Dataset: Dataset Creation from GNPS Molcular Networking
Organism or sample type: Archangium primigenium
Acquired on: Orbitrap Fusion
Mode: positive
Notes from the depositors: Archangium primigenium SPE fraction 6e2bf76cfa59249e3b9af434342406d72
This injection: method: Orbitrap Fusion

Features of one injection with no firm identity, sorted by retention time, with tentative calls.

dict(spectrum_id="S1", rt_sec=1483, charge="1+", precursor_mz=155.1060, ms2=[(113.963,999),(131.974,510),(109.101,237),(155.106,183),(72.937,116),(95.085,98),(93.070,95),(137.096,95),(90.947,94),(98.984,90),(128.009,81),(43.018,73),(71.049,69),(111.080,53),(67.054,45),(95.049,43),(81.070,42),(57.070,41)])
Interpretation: Ion C9H15O2+, likely [M+H]+ of C9H14O2; structure open. Some main peaks are unassigned, so the spectrum may be mixed.

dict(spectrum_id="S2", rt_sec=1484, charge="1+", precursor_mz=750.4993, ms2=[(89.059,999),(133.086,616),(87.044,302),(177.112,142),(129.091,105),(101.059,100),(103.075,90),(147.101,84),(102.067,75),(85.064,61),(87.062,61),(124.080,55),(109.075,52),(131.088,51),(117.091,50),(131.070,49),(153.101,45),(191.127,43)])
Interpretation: Fragments with one fitting formula: 147.101 C7H15O3+, 129.091 C7H13O2+, 117.091 C6H13O2+, 103.075 C5H11O2+, 101.059 C5H9O2+, 89.059 C4H9O2+, 87.044 C4H7O2+, 85.064 C5H9O+. Possible markers: 89.059 (polyethylene glycol unit). Formula: undetermined. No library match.

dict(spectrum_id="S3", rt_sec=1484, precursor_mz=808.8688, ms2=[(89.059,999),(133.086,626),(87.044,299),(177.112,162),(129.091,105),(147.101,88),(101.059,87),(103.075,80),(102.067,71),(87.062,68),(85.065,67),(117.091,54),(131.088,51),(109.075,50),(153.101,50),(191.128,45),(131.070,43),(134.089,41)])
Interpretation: Fragments with one fitting formula: 147.101 C7H15O3+, 129.091 C7H13O2+, 117.091 C6H13O2+, 103.075 C5H11O2+, 101.059 C5H9O2+, 89.059 C4H9O2+, 87.044 C4H7O2+, 85.065 C5H9O+. Possible markers: 89.059 (polyethylene glycol unit). Formula: undetermined. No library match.

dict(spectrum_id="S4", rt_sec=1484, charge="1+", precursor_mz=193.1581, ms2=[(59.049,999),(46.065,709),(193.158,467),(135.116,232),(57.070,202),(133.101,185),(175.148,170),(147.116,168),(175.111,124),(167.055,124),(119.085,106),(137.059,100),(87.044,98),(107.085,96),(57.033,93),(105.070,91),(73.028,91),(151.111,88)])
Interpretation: Ion C13H21O+, likely [M+H]+ of C13H20O; structure open. Estimated probability 0.80.
Peaks: 57.033 C3H5O+ (C10H16 lost); 57.070 C4H9+ (C9H12O lost); 59.049 C3H7O+ (C10H14 lost); 105.070 C8H9+ (C5H12O lost); 107.085 C8H11+ (C5H10O lost); 119.085 C9H11+ (C4H10O lost); 135.116 C10H15+ (C3H6O lost); 147.116 C11H15+ (C2H6O lost); 151.111 C10H15O+ (C3H6 lost); 175.148 C13H19+ (H2O lost); 193.158 C13H21O+ precursor

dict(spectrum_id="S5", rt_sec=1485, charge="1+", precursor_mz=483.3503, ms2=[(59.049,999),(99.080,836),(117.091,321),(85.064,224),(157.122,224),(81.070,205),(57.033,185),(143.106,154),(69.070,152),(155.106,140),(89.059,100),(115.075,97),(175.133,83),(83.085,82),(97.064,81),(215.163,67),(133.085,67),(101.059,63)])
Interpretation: [M+H]+ of C24H50O9; probably PPG (8), CC(O)COC(C)COC(C)COC(C)COC(C)COC(C)COC(C)COC(C)CO or a near isomer. Class: Organooxygen compounds. Estimated probability 0.75.
Peaks: 57.033 C3H5O+; 59.049 C3H7O+; 69.070 C5H9+; 81.070 C6H9+; 83.085 C6H11+; 85.064 C5H9O+; 89.059 C4H9O2+; 97.064 C6H9O+; 99.080 C6H11O+; 101.059 C5H9O2+; 115.075 C6H11O2+; 117.091 C6H13O2+; 143.106 C8H15O2+; 155.106 C9H15O2+; 157.122 C9H17O2+; 175.133 C9H19O3+; 215.163 C12H23O3+

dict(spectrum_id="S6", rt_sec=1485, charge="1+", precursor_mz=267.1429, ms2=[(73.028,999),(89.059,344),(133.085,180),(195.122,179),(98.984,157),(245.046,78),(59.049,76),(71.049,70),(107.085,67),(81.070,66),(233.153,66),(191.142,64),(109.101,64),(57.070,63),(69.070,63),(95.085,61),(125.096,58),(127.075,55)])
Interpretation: Ion C11H23O7+, likely [M+H]+ of C11H22O7; structure open. Estimated probability 0.81.
Peaks: 57.070 C4H9+; 59.049 C3H7O+; 69.070 C5H9+ (C6H14O7 lost); 71.049 C4H7O+ (C7H16O6 lost); 73.028 C3H5O2+ (C8H18O5 lost); 81.070 C6H9+ (C5H14O7 lost); 89.059 C4H9O2+ (C7H14O5 lost); 95.085 C7H11+ (C4H12O7 lost); 107.085 C8H11+ (C3H12O7 lost); 109.101 C8H13+ (C3H10O7 lost); 125.096 C8H13O+ (C3H10O6 lost); 127.075 C7H11O2+ (C4H12O5 lost); 195.122 C8H19O5+ (C3H4O2 lost)

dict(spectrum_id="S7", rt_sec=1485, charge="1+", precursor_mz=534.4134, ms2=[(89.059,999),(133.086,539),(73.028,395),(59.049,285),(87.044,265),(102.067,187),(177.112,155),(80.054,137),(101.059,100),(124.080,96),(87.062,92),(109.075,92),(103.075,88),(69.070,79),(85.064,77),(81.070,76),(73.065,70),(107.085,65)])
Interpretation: Tentative composition C32H56NO5+. Estimated probability 0.52.
Peaks: 59.049 C3H7O+; 69.070 C5H9+; 73.028 C3H5O2+; 73.065 C4H9O+; 81.070 C6H9+; 85.064 C5H9O+; 87.044 C4H7O2+; 101.059 C5H9O2+; 103.075 C5H11O2+; 107.085 C8H11+

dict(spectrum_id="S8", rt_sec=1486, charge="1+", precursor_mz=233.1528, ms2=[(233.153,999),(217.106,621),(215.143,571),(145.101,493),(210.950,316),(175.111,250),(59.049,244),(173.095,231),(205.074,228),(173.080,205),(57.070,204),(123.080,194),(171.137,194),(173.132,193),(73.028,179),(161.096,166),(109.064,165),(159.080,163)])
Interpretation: Ion formula C15H21O2+; adduct and structure open. Estimated probability 1.00.
Peaks: 57.070 C4H9+ (C11H12O2 lost); 59.049 C3H7O+ (C12H14O lost); 73.028 C3H5O2+ (C12H16 lost); 109.064 C7H9O+ (C8H12O lost); 123.080 C8H11O+ (C7H10O lost); 145.101 C11H13+ (C4H8O2 lost); 159.080 C11H11O+ (C4H10O lost); 161.096 C11H13O+ (C4H8O lost); 173.095 C12H13O+ (C3H8O lost); 173.132 C13H17+ (C2H4O2 lost); 175.111 C12H15O+ (C3H6O lost); 215.143 C15H19O+ (H2O lost); 233.153 C15H21O2+ precursor

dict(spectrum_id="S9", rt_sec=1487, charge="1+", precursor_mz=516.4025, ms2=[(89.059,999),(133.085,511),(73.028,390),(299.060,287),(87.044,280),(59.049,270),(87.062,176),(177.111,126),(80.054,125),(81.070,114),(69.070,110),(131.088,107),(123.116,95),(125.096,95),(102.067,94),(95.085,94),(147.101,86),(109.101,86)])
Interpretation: Tentative composition C32H54NO4+. Estimated probability 0.68.
Peaks: 59.049 C3H7O+; 69.070 C5H9+; 73.028 C3H5O2+; 81.070 C6H9+; 87.044 C4H7O2+; 95.085 C7H11+; 109.101 C8H13+; 123.116 C9H15+; 125.096 C8H13O+; 147.101 C7H15O3+

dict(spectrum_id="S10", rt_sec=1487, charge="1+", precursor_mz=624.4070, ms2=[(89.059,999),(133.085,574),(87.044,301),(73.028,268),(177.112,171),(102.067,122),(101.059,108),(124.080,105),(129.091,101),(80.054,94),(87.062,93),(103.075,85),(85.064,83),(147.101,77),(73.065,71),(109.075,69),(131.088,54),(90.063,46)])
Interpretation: Fragments with one fitting formula: 147.101 C7H15O3+, 129.091 C7H13O2+, 103.075 C5H11O2+, 101.059 C5H9O2+, 89.059 C4H9O2+, 87.044 C4H7O2+, 85.064 C5H9O+, 73.065 C4H9O+, 73.028 C3H5O2+. Possible markers: 89.059 (polyethylene glycol unit). Tentative formulas, best first: C34H58NO9+ (75% of fragment height). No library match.

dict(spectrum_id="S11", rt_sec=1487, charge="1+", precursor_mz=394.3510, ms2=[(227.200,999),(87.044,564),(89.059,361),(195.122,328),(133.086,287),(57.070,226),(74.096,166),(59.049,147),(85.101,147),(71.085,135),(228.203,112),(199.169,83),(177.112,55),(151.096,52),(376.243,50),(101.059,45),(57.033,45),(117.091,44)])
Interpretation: Tentative composition C21H48NO5+. Estimated probability 0.84.
Peaks: 57.033 C3H5O+; 57.070 C4H9+; 59.049 C3H7O+; 71.085 C5H11+; 85.101 C6H13+; 87.044 C4H7O2+; 101.059 C5H9O2+; 117.091 C6H13O2+; 151.096 C6H15O4+; 195.122 C8H19O5+ (C13H29N lost); 199.169 C12H23O2+ (C9H25NO3 lost)

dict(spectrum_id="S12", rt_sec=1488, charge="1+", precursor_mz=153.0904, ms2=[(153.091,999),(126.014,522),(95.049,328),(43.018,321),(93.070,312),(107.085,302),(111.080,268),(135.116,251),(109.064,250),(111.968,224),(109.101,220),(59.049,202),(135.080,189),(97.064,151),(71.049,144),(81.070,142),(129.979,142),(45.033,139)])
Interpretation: Ion C9H13O2+, likely [M+H]+ of C9H12O2; structure open. Estimated probability 0.94.
Peaks: 43.018 C2H3O+ (C7H10O lost); 45.033 C2H5O+ (C7H8O lost); 59.049 C3H7O+ (C6H6O lost); 71.049 C4H7O+ (C5H6O lost); 81.070 C6H9+ (C3H4O2 lost); 93.070 C7H9+ (C2H4O2 lost); 95.049 C6H7O+ (C3H6O lost); 97.064 C6H9O+ (C3H4O lost); 107.085 C8H11+ (CH2O2 lost); 109.064 C7H9O+ (C2H4O lost); 109.101 C8H13+ (CO2 lost); 111.080 C7H11O+ (C2H2O lost); 135.080 C9H11O+ (H2O lost); 153.091 C9H13O2+ precursor

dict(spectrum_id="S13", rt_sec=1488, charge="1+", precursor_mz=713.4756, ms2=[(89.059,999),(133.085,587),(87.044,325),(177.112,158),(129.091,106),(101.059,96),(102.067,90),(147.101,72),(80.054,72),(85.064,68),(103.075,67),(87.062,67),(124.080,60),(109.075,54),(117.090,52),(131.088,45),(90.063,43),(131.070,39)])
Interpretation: Fragments with one fitting formula: 147.101 C7H15O3+, 129.091 C7H13O2+, 117.090 C6H13O2+, 103.075 C5H11O2+, 101.059 C5H9O2+, 89.059 C4H9O2+, 87.044 C4H7O2+, 85.064 C5H9O+. Possible markers: 89.059 (polyethylene glycol unit). Formula: undetermined. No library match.

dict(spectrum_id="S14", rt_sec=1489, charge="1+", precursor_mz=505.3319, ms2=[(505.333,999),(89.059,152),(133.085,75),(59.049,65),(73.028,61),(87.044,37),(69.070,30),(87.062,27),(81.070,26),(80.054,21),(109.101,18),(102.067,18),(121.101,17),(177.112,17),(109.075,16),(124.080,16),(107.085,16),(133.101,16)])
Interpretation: Fragments with one fitting formula: 121.101 C9H13+, 109.101 C8H13+, 107.085 C8H11+, 89.059 C4H9O2+, 87.044 C4H7O2+, 81.070 C6H9+, 73.028 C3H5O2+, 69.070 C5H9+, 59.049 C3H7O+. Possible markers: 89.059 (polyethylene glycol unit). Formula: undetermined. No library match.

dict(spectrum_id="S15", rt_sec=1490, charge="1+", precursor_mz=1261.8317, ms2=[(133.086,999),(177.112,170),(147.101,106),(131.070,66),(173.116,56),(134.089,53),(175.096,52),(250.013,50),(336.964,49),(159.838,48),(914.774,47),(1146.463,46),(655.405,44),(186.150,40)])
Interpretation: Fragments with one fitting formula: 173.116 C9H17O3+, 147.101 C7H15O3+, 131.070 C6H11O3+. Formula: undetermined. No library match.

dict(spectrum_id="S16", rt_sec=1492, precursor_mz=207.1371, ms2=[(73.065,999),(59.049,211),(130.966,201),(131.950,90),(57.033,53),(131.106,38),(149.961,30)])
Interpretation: Tentative composition C13H19O2+. Estimated probability 0.84.
Peaks: 57.033 C3H5O+ (C10H14O lost); 59.049 C3H7O+ (C10H12O lost); 73.065 C4H9O+ (C9H10O lost)

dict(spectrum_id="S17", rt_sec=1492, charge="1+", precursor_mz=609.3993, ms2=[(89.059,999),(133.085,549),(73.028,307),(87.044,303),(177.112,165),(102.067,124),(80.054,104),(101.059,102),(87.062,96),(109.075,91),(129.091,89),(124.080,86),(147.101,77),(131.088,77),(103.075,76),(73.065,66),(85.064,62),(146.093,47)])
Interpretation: Fragments with one fitting formula: 147.101 C7H15O3+, 129.091 C7H13O2+, 103.075 C5H11O2+, 101.059 C5H9O2+, 89.059 C4H9O2+, 87.044 C4H7O2+, 85.064 C5H9O+, 73.065 C4H9O+, 73.028 C3H5O2+. Possible markers: 89.059 (polyethylene glycol unit). Formula: undetermined. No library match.

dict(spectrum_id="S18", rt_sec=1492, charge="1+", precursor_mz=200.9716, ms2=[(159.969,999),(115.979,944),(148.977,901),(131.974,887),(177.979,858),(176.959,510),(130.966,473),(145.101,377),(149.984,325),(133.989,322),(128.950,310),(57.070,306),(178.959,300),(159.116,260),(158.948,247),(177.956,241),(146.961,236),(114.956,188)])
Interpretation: Reads as inorganic or metal-containing ion. Estimated probability 0.80.

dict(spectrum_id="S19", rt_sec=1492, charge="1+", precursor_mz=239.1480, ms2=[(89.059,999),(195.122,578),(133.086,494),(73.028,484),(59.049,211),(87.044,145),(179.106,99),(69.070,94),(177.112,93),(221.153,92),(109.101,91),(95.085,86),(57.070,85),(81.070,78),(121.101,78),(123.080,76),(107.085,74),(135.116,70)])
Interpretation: Tentatively pentaethylene glycol, OCCOCCOCCOCCOCCO or a related isomer (C10H22O6, [M+H]+). Estimated probability 0.56.
Candidates for C10H22O6 [M+H]+, with the chance of each: 0.42 pentaethylene glycol, OCCOCCOCCOCCOCCO; 0.58 none of these
Peaks: 57.070 C4H9+ (C6H14O6 lost); 59.049 C3H7O+ (C7H16O5 lost); 69.070 C5H9+ (C5H14O6 lost); 73.028 C3H5O2+ (C7H18O4 lost); 81.070 C6H9+ (C4H14O6 lost); 87.044 C4H7O2+ (C6H16O4 lost); 89.059 C4H9O2+ (C6H14O4 lost); 95.085 C7H11+ (C3H12O6 lost); 107.085 C8H11+ (C2H12O6 lost); 109.101 C8H13+ (C2H10O6 lost); 121.101 C9H13+ (CH10O6 lost); 123.080 C8H11O+ (C2H12O5 lost); 177.112 C8H17O4+ (C2H6O2 lost); 195.122 C8H19O5+ (C2H4O lost)

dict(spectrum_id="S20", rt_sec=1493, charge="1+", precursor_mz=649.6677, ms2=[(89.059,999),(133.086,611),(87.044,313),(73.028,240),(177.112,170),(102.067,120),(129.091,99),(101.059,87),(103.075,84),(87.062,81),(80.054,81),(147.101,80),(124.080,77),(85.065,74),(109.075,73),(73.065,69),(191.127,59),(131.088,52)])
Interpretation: Fragments with one fitting formula: 147.101 C7H15O3+, 129.091 C7H13O2+, 103.075 C5H11O2+, 101.059 C5H9O2+, 89.059 C4H9O2+, 87.044 C4H7O2+, 85.065 C5H9O+, 73.065 C4H9O+, 73.028 C3H5O2+. Possible markers: 89.059 (polyethylene glycol unit). Formula: undetermined. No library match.

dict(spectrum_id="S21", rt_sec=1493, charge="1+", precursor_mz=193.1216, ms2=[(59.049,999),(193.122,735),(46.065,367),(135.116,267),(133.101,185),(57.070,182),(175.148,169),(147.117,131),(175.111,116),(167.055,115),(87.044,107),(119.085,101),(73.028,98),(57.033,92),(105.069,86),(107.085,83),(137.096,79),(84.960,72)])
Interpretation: Ion C12H17O2+, likely [M+H]+ of C12H16O2; structure open. Estimated probability 0.87.
Peaks: 57.033 C3H5O+ (C9H12O lost); 57.070 C4H9+ (C8H8O2 lost); 59.049 C3H7O+ (C9H10O lost); 73.028 C3H5O2+ (C9H12 lost); 87.044 C4H7O2+ (C8H10 lost); 105.069 C8H9+ (C4H8O2 lost); 107.085 C8H11+ (C4H6O2 lost); 119.085 C9H11+ (C3H6O2 lost); 135.116 C10H15+ (C2H2O2 lost); 137.096 C9H13O+ (C3H4O lost); 147.117 C11H15+ (CH2O2 lost); 175.111 C12H15O+ (H2O lost); 193.122 C12H17O2+ precursor

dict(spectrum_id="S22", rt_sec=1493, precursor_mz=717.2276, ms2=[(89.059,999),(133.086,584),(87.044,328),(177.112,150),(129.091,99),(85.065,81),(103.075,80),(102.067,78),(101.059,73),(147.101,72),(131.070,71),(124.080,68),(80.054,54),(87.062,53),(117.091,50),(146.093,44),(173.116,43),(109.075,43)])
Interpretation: Fragments with one fitting formula: 147.101 C7H15O3+, 131.070 C6H11O3+, 129.091 C7H13O2+, 103.075 C5H11O2+, 101.059 C5H9O2+, 89.059 C4H9O2+, 87.044 C4H7O2+, 85.065 C5H9O+. Possible markers: 89.059 (polyethylene glycol unit). Tentative formulas, best first: C24H45O24+ (80% of fragment height); C40H38NaO11+ (80% of fragment height). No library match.

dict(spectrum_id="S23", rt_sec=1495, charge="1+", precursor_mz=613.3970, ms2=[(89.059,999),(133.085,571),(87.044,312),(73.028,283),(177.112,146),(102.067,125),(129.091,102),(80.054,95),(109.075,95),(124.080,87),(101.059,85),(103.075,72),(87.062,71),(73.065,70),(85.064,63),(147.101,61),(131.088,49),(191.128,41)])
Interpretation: Fragments with one fitting formula: 147.101 C7H15O3+, 129.091 C7H13O2+, 103.075 C5H11O2+, 101.059 C5H9O2+, 89.059 C4H9O2+, 87.044 C4H7O2+, 85.064 C5H9O+, 73.065 C4H9O+, 73.028 C3H5O2+. Possible markers: 89.059 (polyethylene glycol unit). Formula: undetermined. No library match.

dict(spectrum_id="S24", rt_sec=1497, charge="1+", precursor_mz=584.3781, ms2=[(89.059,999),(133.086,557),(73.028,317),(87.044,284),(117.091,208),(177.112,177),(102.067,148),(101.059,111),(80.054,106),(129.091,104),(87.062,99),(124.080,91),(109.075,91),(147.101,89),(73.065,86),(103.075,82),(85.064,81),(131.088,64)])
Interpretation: Fragments with one fitting formula: 147.101 C7H15O3+, 129.091 C7H13O2+, 117.091 C6H13O2+, 103.075 C5H11O2+, 101.059 C5H9O2+, 89.059 C4H9O2+, 87.044 C4H7O2+, 85.064 C5H9O+, 73.065 C4H9O+, 73.028 C3H5O2+. Possible markers: 89.059 (polyethylene glycol unit). Tentative formulas, best first: C31H54NO9+ (78% of fragment height). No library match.

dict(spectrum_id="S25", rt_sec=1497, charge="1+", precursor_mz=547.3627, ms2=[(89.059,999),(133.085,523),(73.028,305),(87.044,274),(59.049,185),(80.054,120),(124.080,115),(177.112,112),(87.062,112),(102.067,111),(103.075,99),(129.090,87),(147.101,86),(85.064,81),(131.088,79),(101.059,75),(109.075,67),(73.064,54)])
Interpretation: Fragments with one fitting formula: 147.101 C7H15O3+, 129.090 C7H13O2+, 103.075 C5H11O2+, 101.059 C5H9O2+, 89.059 C4H9O2+, 87.044 C4H7O2+, 85.064 C5H9O+, 73.064 C4H9O+, 73.028 C3H5O2+, 59.049 C3H7O+. Possible markers: 89.059 (polyethylene glycol unit). Formula: undetermined. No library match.
